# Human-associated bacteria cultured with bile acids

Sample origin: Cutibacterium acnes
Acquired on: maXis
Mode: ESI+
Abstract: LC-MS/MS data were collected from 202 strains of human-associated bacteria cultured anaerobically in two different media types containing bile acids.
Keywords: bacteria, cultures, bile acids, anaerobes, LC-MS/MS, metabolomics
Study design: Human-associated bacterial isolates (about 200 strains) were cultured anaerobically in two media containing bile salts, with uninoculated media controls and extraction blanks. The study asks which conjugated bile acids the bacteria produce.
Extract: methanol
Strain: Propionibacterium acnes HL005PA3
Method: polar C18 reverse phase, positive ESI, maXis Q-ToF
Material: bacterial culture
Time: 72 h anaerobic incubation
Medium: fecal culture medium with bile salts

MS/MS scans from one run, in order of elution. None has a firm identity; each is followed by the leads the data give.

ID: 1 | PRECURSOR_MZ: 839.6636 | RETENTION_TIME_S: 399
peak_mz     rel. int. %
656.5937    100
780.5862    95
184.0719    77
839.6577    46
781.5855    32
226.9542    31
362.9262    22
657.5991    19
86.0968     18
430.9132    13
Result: A weak lead: SM 41:1;O3, C46H93N2O7P, [M+Na]+.
Fragment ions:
- m/z 86.0968 C5H12N+
- m/z 184.0719 C9H12O4+•
- m/z 780.5862 C43H84NNaO7P+ (loss of C3H9N)
- m/z 781.5855 C42H83N2NaO7P+ (loss of C4H10)
- m/z 839.6577 precursor

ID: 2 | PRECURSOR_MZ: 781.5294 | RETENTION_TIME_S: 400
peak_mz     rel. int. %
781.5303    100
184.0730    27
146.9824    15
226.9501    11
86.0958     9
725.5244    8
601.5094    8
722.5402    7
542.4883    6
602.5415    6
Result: By mass alone: 86.0958 C5H12N+.

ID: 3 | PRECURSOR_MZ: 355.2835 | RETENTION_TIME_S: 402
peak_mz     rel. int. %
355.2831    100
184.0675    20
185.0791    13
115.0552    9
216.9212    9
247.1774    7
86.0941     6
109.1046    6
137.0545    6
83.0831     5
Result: Tentative composition C21H39O4+. This scan alone may not settle the call.
